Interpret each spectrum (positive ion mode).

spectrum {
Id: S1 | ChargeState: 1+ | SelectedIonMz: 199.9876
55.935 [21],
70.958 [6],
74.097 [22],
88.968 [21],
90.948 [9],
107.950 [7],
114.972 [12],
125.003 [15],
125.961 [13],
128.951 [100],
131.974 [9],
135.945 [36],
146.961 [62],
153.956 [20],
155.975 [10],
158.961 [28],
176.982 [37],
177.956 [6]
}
Likely inorganic or metal-containing ion. Eluted at 1.6 min.

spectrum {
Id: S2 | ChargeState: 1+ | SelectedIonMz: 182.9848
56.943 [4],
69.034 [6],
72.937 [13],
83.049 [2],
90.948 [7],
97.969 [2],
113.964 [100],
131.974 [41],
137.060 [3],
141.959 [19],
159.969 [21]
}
Likely inorganic or metal-containing ion. Eluted at 1.6 min.

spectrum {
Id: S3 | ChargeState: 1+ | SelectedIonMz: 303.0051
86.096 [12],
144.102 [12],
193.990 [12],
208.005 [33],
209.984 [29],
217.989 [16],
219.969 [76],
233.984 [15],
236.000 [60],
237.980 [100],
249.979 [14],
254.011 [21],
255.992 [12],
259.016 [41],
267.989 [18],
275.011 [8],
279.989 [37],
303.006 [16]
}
Probably not a sample metabolite as such: iron adduct ion, FeC12H11N2O4+. Eluted at 1.6 min.

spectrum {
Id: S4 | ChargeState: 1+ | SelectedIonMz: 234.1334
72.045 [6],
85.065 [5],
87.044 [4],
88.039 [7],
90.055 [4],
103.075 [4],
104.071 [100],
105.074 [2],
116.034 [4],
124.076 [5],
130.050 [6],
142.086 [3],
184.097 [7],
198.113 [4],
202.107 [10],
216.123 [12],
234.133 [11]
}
Tentatively Methyl pantothenate, COC(=O)CCNC(=O)C(O)C(C)(C)CO (C10H19NO5, [M+H]+). Likely class: Carboxylic acids and derivatives. Eluted at 1.5 min.
Peak assignments: 72.045: C3H6NO+ | 85.065: C5H9O+ | 88.039: C3H6NO2+ | 104.071: C4H10NO2+ | 124.076: C7H10NO+ | 130.050: C5H8NO3+ | 184.097: C9H14NO3+ loss of CH6O2 | 198.113: C10H16NO3+ loss of 2 H2O | 202.107: C9H16NO4+ loss of CH4O | 216.123: C10H18NO4+ loss of H2O | 234.133: C10H20NO5+ precursor
Ranked candidates for C10H19NO5 [M+H]+: Methyl pantothenate, COC(=O)CCNC(=O)C(O)C(C)(C)CO 65% | none of these 35%

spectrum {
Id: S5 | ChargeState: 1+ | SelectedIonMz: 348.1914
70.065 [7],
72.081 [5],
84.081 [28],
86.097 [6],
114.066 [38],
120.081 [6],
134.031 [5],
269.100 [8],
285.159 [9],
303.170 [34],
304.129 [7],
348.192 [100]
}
Ion formula probably C18H26N3O4+. A better scan would help confirm this. Eluted at 1.4 min.
Peak assignments: 70.065: C4H8N+ | 72.081: C4H10N+ | 84.081: C5H10N+ | 86.097: C5H12N+ | 114.066: C4H8N3O+ | 120.081: C8H10N+ | 285.159: C17H21N2O2+ loss of CH5NO2 | 303.170: C17H23N2O3+ loss of CH3NO | 304.129: C15H18N3O4+ loss of C3H8 | 348.192: C18H26N3O4+ precursor

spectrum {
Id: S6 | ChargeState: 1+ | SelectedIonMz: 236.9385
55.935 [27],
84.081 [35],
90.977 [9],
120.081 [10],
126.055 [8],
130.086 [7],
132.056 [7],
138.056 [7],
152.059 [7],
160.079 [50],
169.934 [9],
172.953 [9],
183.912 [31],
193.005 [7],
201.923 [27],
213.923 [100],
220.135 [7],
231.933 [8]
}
Likely inorganic or metal-containing ion. A better scan would help confirm this. Eluted at 1.5 min.

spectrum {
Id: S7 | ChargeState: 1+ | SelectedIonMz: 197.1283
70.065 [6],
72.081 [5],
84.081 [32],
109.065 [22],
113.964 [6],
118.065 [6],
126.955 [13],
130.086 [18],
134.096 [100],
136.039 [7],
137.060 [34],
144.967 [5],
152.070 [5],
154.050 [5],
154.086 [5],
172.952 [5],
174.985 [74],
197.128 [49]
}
Ion formula probably C10H17N2O2+. Eluted at 1.3 min.
Peak assignments: 70.065: C4H8N+ | 72.081: C4H10N+ | 84.081: C5H10N+ | 109.065: C7H9O+ loss of C3H8N2O | 118.065: C8H8N+ loss of C2H9NO2 | 130.086: C6H12NO2+ loss of C4H5N | 134.096: C9H12N+ loss of CH5NO2 | 137.060: C8H9O2+ loss of C2H8N2 | 152.070: C8H10NO2+ loss of C2H7N | 154.086: C8H12NO2+ loss of C2H5N | 197.128: C10H17N2O2+ precursor
Ranked candidates for C10H16N2O2 [M+H]+: alpha-Amino-1H-pyrrole-1-hexanoic acid, NC(CCCCn1cccc1)C(=O)O 27% | none of these 73%

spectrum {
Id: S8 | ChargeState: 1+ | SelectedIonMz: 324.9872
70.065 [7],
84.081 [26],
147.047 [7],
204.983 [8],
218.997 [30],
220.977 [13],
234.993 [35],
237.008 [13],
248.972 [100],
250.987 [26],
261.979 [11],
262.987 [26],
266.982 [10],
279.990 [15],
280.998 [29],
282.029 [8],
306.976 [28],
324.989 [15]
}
Mass differences fit H2O to 306.976, CO2 to 280.998, C2H2O3 to 250.987. Fragments with one fitting formula: 84.081 C5H10N+, 70.065 C4H8N+. Possible markers: 84.081 (lysine or pipecolate immonium). No confident formula. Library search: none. Eluted at 1.6 min.

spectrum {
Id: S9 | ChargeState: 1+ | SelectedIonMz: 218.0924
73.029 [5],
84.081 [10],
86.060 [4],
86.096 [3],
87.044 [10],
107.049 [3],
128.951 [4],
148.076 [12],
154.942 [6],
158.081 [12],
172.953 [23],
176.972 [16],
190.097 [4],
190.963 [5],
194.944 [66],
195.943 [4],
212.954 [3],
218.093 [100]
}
Ion formula probably C11H12N3O2+. This spectrum alone may not be enough to confirm it. Eluted at 1.3 min.

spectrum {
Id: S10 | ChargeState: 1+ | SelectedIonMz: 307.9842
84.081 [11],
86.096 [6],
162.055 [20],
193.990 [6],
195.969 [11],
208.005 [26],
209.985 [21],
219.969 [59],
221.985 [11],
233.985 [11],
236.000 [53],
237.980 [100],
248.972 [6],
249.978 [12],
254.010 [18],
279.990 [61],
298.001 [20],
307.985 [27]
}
Probably not a sample metabolite as such: iron adduct ion, FeC11H10NO6+. Eluted at 1.6 min.

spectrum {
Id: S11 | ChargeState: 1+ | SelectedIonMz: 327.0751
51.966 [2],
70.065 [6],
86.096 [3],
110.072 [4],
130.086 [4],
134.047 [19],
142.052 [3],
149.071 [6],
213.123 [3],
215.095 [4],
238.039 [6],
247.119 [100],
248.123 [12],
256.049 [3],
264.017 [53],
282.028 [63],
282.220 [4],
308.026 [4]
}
Mass differences fit SO3 to 247.119. Fragments with one fitting formula: 70.065 C4H8N+. No confident formula. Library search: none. Eluted at 1.5 min.

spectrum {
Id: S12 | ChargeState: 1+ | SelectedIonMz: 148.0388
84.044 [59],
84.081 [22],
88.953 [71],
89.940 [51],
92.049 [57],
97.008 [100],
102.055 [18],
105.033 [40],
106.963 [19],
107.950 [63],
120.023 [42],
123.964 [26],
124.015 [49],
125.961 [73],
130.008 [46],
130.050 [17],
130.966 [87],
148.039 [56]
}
Ion formula probably C8H6NO2+. Some main peaks are unassigned, so the spectrum may be mixed. Eluted at 1.6 min.

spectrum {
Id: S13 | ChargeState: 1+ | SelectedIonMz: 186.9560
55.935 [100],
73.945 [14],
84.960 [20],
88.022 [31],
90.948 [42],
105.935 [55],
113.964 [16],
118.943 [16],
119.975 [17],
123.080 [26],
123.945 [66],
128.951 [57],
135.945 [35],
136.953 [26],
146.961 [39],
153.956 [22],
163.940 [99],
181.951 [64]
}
Likely inorganic or metal-containing ion. Eluted at 1.5 min.

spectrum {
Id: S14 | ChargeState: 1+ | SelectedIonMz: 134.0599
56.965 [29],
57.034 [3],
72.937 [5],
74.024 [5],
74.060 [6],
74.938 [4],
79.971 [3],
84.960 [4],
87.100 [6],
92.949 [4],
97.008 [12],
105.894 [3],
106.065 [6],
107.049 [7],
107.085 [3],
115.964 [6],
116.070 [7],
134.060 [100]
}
Ion formula probably C8H8NO+. Eluted at 1.6 min.

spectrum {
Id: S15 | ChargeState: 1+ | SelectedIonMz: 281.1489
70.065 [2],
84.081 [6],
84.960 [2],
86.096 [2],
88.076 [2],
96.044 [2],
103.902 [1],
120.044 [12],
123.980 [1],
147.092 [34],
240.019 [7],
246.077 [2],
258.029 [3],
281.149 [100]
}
Ion formula C14H21N2O4+; adduct and structure open. A better scan would help confirm this. Eluted at 1.3 min.
Peak assignments: 70.065: C4H8N+ | 84.081: C5H10N+ | 86.096: C5H12N+ | 88.076: C4H10NO+ | 96.044: C5H6NO+ | 120.044: C7H6NO+ | 147.092: C9H11N2+ | 281.149: C14H21N2O4+ precursor

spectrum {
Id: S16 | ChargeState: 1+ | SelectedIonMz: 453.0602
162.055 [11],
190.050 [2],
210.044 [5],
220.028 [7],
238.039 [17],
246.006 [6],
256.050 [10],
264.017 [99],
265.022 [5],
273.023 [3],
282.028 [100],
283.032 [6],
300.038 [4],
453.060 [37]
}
Formula candidates: C18H17N2O10S+, score 0.47. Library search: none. Eluted at 1.5 min.

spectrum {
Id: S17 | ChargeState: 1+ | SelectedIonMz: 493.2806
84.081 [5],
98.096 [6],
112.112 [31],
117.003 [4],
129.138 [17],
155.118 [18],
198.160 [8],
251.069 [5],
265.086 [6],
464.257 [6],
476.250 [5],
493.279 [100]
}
Tentatively O=C1C2c3cc(ccc3OC2c2ccc(O)cc2)C2CC(O)=NCCCN1CCCCNCCCN2 or a related isomer (C28H36N4O4, [M+H]+). Likely class: 2-arylbenzofuran flavonoids. Eluted at 1.4 min.
Peak assignments: 84.081: C5H10N+ | 98.096: C6H12N+ | 112.112: C7H14N+ | 129.138: C7H17N2+ | 155.118: C8H15N2O+ | 198.160: C10H20N3O+ | 251.069: C16H11O3+ | 265.086: C17H13O3+ | 464.257: C27H34N3O4+ loss of CH3N | 493.279: C28H37N4O4+ precursor
Ranked candidates for C28H36N4O4 [M+H]+: O=C1C2c3cc(ccc3OC2c2ccc(O)cc2)C2CC(O)=NCCCN1CCCCNCCCN2 36% | O=C1CC2NCCCNCCCCN(CCCN1)C(=O)C1c3c(cccc32)OC1c1ccc(O)cc1 12% | O=C1CC2NCCCNCCCCN(CCCN1)C(=O)C=Cc1ccc(O)c(c1)Oc1ccc2cc1 9% | O=C1CC2NCCCCNCCCN(CCCN1)C(=O)C1c3cc2ccc3OC1c1ccc(O)cc1 6% | none of these 37%

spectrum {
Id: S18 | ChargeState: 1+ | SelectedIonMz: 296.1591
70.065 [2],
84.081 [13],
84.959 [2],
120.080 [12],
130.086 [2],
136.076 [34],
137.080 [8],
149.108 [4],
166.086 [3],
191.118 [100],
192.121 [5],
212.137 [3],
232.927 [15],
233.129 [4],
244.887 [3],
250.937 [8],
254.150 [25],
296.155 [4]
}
Mass differences fit C2H2O to 254.150. Fragments with one fitting formula: 120.080 C8H10N+, 84.081 C5H10N+. No confident formula. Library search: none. Eluted at 1.4 min.

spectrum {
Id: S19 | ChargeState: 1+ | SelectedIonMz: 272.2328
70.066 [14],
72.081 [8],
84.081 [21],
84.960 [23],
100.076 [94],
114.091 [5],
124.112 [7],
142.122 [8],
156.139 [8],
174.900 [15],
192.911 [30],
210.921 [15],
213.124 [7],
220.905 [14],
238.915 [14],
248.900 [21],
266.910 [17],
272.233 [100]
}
Ion formula C14H30N3O2+; adduct and structure open. Eluted at 1.2 min.

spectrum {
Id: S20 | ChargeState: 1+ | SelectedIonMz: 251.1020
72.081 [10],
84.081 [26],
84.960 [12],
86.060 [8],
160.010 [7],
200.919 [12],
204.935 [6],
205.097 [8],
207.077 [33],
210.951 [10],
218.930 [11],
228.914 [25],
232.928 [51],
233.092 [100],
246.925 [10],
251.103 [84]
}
Ion formula C12H15N2O4+; adduct and structure open. A better scan would help confirm this. Eluted at 1.4 min.
Peak assignments: 72.081: C4H10N+ | 84.081: C5H10N+ | 86.060: C4H8NO+ | 205.097: C11H13N2O2+ loss of CH2O2 | 207.077: C10H11N2O3+ loss of C2H4O | 233.092: C12H13N2O3+ loss of H2O | 251.103: C12H15N2O4+ precursor

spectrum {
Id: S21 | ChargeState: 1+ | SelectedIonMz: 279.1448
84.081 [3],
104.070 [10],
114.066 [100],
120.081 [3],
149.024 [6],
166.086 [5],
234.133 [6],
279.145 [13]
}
Tentatively CN(CC(=O)NC(Cc1ccccc1)C(=O)O)C(=N)N or a related isomer (C13H18N4O3, [M+H]+). Eluted at 1.5 min.
Peak assignments: 104.070: C4H10NO2+ | 114.066: C4H8N3O+ | 149.024: C8H5O3+ | 166.086: C9H12NO2+ | 279.145: C13H19N4O3+ precursor
Ranked candidates for C13H18N4O3 [M+H]+: CN(CC(=O)NC(Cc1ccccc1)C(=O)O)C(=N)N 70% | none of these 30%

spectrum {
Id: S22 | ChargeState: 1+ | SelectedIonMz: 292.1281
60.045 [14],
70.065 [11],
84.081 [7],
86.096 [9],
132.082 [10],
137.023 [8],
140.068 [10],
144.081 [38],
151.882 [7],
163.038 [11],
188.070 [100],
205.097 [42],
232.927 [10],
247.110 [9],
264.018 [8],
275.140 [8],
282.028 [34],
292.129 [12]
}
[M+H]+ of C14H17N3O4; probably NC(CO)C(=O)NC(Cc1c[nH]c2ccccc12)C(=O)O or a near isomer. Likely class: Carboxylic acids and derivatives. Eluted at 1.4 min.
Peak assignments: 60.045: C2H6NO+ | 70.065: C4H8N+ | 84.081: C5H10N+ | 86.096: C5H12N+ | 132.082: C9H10N+ | 137.023: C7H5O3+ | 144.081: C10H10N+ | 163.038: C9H7O3+ | 188.070: C11H10NO2+ | 205.097: C11H13N2O2+ loss of C3H5NO2 | 292.129: C14H18N3O4+ precursor
Ranked candidates for C14H17N3O4 [M+H]+: NC(CO)C(=O)NC(Cc1c[nH]c2ccccc12)C(=O)O 70% | none of these 30%

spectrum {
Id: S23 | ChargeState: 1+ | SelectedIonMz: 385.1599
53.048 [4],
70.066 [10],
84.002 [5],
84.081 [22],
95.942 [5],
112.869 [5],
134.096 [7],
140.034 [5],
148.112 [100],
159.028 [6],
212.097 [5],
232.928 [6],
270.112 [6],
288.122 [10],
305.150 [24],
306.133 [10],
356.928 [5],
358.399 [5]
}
Fragments with one fitting formula: 148.112 C10H14N+, 134.096 C9H12N+, 84.081 C5H10N+, 70.066 C4H8N+. Possible markers: 84.081 (lysine or pipecolate immonium). Formula candidates: C17H25N2O8+, score 0.42. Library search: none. Eluted at 1.4 min.

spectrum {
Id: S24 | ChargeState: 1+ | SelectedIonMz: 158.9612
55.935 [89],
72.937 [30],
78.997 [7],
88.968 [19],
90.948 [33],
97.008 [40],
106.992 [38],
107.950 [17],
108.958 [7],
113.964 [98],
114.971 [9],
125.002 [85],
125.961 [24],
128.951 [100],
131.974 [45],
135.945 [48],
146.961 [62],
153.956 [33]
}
Likely inorganic or metal-containing ion. Eluted at 1.6 min.

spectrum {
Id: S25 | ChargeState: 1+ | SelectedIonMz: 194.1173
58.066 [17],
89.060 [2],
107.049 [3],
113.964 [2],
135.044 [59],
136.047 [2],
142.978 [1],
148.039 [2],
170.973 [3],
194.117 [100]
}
Tentatively (4-carboxyphenyl)methyl-trimethylazanium, C[N+](C)(C)Cc1ccc(C(=O)O)cc1 (C11H16NO2, [M]+). Eluted at 1.5 min.
Peak assignments: 58.066: C3H8N+ | 107.049: C7H7O+ loss of C4H9NO | 135.044: C8H7O2+ loss of C3H9N | 194.117: C11H16NO2+ precursor
Ranked candidates for C11H16NO2 [M]+: (4-carboxyphenyl)methyl-trimethylazanium, C[N+](C)(C)Cc1ccc(C(=O)O)cc1 57% | (3-carboxyphenyl)methyl-trimethylazanium, C[N+](C)(C)Cc1cccc(C(=O)O)c1 6% | none of these 37%

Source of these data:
Organism: Mus musculus
Mass spectrometer: Q Exactive
Preparation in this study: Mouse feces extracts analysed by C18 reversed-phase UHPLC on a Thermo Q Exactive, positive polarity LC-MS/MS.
Medium: normal chow diet
Genotype: wild type
Material: feces
Data set: SEED - Fpr1
Repository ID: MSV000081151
